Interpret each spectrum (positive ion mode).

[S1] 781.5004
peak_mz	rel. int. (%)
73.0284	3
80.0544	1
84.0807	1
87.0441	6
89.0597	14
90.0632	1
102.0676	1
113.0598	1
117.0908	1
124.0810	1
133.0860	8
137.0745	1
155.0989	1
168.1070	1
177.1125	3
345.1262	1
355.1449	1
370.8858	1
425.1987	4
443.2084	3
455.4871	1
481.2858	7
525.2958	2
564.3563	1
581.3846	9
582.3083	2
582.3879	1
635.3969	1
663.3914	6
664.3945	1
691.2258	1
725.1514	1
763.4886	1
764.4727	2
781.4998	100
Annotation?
Neutral losses: NH3 to 764.4727. By mass alone: 133.0860 C6H13O3+, 117.0908 C6H13O2+, 89.0597 C4H9O2+, 87.0441 C4H7O2+, 73.0284 C3H5O2+. Possible markers: 133.0860 (polyethylene glycol unit), 89.0597 (polyethylene glycol unit). Formula: undetermined. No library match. Observed at 542 s.

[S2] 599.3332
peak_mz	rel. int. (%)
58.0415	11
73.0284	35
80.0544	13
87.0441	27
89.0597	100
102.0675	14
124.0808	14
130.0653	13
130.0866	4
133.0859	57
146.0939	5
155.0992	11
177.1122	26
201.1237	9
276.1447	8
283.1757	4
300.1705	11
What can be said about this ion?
By mass alone: 133.0859 C6H13O3+, 130.0653 C9H8N+, 89.0597 C4H9O2+, 87.0441 C4H7O2+, 73.0284 C3H5O2+. Possible markers: 133.0859 (polyethylene glycol unit), 89.0597 (polyethylene glycol unit). Formula: undetermined. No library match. Observed at 545 s.

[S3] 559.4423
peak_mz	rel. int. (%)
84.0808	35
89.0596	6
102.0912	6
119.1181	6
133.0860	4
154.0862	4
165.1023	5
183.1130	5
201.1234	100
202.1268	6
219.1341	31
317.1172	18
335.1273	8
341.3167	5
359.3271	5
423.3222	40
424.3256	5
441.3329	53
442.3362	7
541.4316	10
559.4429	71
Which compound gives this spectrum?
By mass alone: 119.1181 C5H15N2O+, 102.0912 C5H12NO+, 89.0596 C4H9O2+, 84.0808 C5H10N+. Possible markers: 84.0808 (lysine or pipecolate immonium). Formula candidates: C29H59N4O6+, score 0.23. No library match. Observed at 549 s.

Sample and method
Source: Micromonospora chokoriensis
Mass spectrometer: Q Exactive
Study design: Micromonospora chokoriensis strains were grown on A1 agar and extracted to look for desferrioxamine and ferrioxamine siderophores.
Preparation in this study: Bligh and Dyer liquid-liquid extraction of agar-grown cultures; dried lower layer reconstituted in methanol; LC-MS/MS on Q Exactive.
Medium: A1 agar
Method: Q Exactive
Extract: Bligh and Dyer extraction, lower layer, methanol reconstituted
Title: Micromonospora DesFerrioxamines
